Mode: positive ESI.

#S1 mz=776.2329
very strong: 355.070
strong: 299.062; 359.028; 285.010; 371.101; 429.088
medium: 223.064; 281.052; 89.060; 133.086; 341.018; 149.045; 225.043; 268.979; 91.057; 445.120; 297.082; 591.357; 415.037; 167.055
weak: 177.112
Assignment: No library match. No confident formula. Low-mass fragments fit 133.086 C6H13O3+, 89.060 C4H9O2+. Retention 12.8 min.

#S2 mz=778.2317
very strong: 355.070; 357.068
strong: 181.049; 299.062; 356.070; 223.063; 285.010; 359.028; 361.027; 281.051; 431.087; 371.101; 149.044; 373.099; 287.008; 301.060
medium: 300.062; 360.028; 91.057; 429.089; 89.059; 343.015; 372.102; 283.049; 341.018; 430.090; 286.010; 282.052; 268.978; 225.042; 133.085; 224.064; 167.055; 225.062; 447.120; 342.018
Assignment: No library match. No confident formula. Low-mass fragments fit 149.044 C5H9O5+, 89.059 C4H9O2+. Retention 12.8 min.

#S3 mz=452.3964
very strong: 89.059; 239.149 [C10H23O6+]; 133.086
medium: 177.112; 195.123 [C8H19O5+]; 151.096 [C6H15O4+]
Assignment: Likely CCCCCCCCCCCCCCOCCOCCOCCOCCOCCO or a close isomer (C24H50O6, [M+NH4]+). Likely class: Organooxygen compounds. Estimated probability 0.75. Retention 12.9 min.
Possible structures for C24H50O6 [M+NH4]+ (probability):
CCCCCCCCCCCCCCOCCOCCOCCOCCOCCO, p=0.75
none of these, p=0.25

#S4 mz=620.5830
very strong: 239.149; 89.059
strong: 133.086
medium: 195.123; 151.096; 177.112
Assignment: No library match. No confident formula. Low-mass fragments fit 133.086 C6H13O3+, 89.059 C4H9O2+. Retention 12.9 min.

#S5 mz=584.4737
very strong: 89.060 [C4H9O2+]; 133.086 [C6H13O3+]
strong: 371.228 [C16H35O9+]
medium: 177.112 [C8H17O4+]
weak: 87.044 [C4H7O2+]
Assignment: [M+NH4]+ of C30H62O9; a weak lead is CCCCCCCCCCCCCCOCCOCCOCCOCCOCCOCCOCCOCCO or something close to it. Likely class: Organooxygen compounds. Estimated probability 0.60. Retention 12.9 min.
Possible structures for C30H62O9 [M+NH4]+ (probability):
CCCCCCCCCCCCCCOCCOCCOCCOCCOCCOCCOCCOCCO, p=0.60
none of these, p=0.40

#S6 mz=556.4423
very strong: 89.060 [C4H9O2+]; 133.086 [C6H13O3+]
strong: 371.228 [C16H35O9+]
medium: 177.112 [C8H17O4+]
weak: 87.044 [C4H7O2+]; 283.176 [C12H27O7+]; 327.202 [C14H31O8+]
Assignment: Likely Octaethylene glycol monododecyl ether, CCCCCCCCCCCCOCCOCCOCCOCCOCCOCCOCCOCCO or a close isomer (C28H58O9, [M+NH4]+). Likely class: Organooxygen compounds. Estimated probability 0.71. Retention 12.9 min.
Possible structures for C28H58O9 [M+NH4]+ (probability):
Octaethylene glycol monododecyl ether, CCCCCCCCCCCCOCCOCCOCCOCCOCCOCCOCCOCCO, p=0.71
none of these, p=0.29

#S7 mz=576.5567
very strong: 195.123 [C8H19O5+]
strong: 89.060; 133.086
medium: 177.112; 151.096 [C6H15O4+]
Assignment: C34H74NO5+; most likely C34H70O5 as [M+NH4]+. No structure assigned. Estimated probability 0.87. Retention 12.9 min.
Possible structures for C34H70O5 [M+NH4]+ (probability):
CCCCCCCCCCCCCCCCCCCCCCCCCCOCCOCCOCCOCCO (in silico), p=0.17
CCCCCCCCCCCCCOCCOCCOCCOCCOCCCCCCCCCCCCC, p=0.07
none of these, p=0.76

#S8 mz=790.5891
very strong: 89.059 [C4H9O2+]; 133.085 [C6H13O3+]
strong: 591.358 [C26H55O14+]
medium: 177.112 [C8H17O4+]; 87.044 [C4H7O2+]; 221.138 [C10H21O5+]; 131.070 [C6H11O3+]
Assignment: C39H84NO14+; most likely C39H80O14 as [M+NH4]+. No structure assigned. Likely class: Organooxygen compounds. Estimated probability 0.77. Retention 12.9 min.
Possible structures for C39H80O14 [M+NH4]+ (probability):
CCCCCCCCCCCCCOCCOCCOCCOCCOCCOCCOCCOCCOCCOCCOCCOCCOCCO, p=0.30
CCCCCCCCCCCC(C)OCCOCCOCCOCCOCCOCCOCCOCCOCCOCCOCCOCCOCCO (in silico), p=0.04
CC(C)CCCCCCCCCCOCCOCCOCCOCCOCCOCCOCCOCCOCCOCCOCCOCCOCCO, p=0.04
none of these, p=0.62

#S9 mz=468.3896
very strong: 89.060
strong: 283.175 [C12H27O7+]; 133.086
medium: 177.112; 239.149 [C10H23O6+]; 195.123 [C8H19O5+]
Assignment: C24H54NO7+; most likely C24H50O7 as [M+NH4]+. No structure assigned. Likely class: Organooxygen compounds. Estimated probability 0.84. Retention 12.9 min.
Possible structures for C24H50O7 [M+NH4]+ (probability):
Hexaethylene glycol monododecyl ether, CCCCCCCCCCCCOCCOCCOCCOCCOCCOCCO, p=0.38
CCCCCCCCCCC(C)OCCOCCOCCOCCOCCOCCO (in silico), p=0.05
none of these, p=0.57

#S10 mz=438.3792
very strong: 89.059; 239.149 [C10H23O6+]
strong: 133.086
medium: 177.112; 195.123 [C8H19O5+]; 151.096 [C6H15O4+]
Assignment: C23H52NO6+; most likely C23H48O6 as [M+NH4]+. No structure assigned. Likely class: Organooxygen compounds. Estimated probability 0.89. Retention 12.9 min.
Possible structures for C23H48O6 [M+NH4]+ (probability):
2-[2-[2-[2-(2-tridecoxyethoxy)ethoxy]ethoxy]ethoxy]ethanol, CCCCCCCCCCCCCOCCOCCOCCOCCOCCO, p=0.20
CCCCCCCCCCCC(C)OCCOCCOCCOCCOCCO (in silico), p=0.11
none of these, p=0.69

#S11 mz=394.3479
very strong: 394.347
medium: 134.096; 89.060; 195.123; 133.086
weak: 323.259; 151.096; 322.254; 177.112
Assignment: Tentative composition C28H44N+. The call may need more than this one scan. Retention 13.0 min.

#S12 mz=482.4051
very strong: 89.060; 283.176 [C12H27O7+]
strong: 133.086
medium: 177.113; 195.123 [C8H19O5+]
weak: 239.149 [C10H23O6+]
Assignment: C25H56NO7+; most likely C25H52O7 as [M+NH4]+. No structure assigned. Likely class: Organooxygen compounds. Estimated probability 0.89. Retention 13.0 min.
Possible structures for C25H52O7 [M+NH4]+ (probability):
CCCCCCCCCCCCCOCCOCCOCCOCCOCCOCCO, p=0.27
CCCCCCCCCCCC(C)OCCOCCOCCOCCOCCOCCO (in silico), p=0.08
none of these, p=0.65

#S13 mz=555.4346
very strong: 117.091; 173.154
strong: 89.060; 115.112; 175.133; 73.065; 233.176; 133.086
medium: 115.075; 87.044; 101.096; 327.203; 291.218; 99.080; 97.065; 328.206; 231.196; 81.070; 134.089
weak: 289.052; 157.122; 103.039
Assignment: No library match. No confident formula. Low-mass fragments fit 173.154 C10H21O2+, 133.086 C6H13O3+, 117.091 C6H13O2+, 115.112 C7H15O+, 115.075 C6H11O2+, 101.096 C6H13O+, 97.065 C6H9O+, 89.060 C4H9O2+, 87.044 C4H7O2+, 81.070 C6H9+, 73.065 C4H9O+. Retention 13.0 min.

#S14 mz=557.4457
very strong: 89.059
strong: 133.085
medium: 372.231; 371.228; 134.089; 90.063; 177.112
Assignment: [M+NH4]+ of C28H58O9; a weak lead is Octaethylene glycol monododecyl ether, CCCCCCCCCCCCOCCOCCOCCOCCOCCOCCOCCOCCO or something close to it. Likely class: Organooxygen compounds. What was isolated is the M+1 isotope of that ion. Estimated probability 0.70. Retention 13.0 min.

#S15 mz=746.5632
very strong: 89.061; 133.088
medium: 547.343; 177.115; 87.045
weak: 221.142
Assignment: Tentative composition C37H80NO13+. Retention 13.1 min.

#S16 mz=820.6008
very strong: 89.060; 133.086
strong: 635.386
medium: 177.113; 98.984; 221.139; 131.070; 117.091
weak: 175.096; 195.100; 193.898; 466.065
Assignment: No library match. No confident formula. Low-mass fragments fit 133.086 C6H13O3+, 131.070 C6H11O3+, 117.091 C6H13O2+, 89.060 C4H9O2+. Retention 13.1 min.

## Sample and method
Organism: Burkholderia
Mass spectrometer: Orbitrap ID-X
Medium: 2S4G
Extract: methanol pellet extraction
Method: Orbitrap ID-X LC-MS/MS
Project: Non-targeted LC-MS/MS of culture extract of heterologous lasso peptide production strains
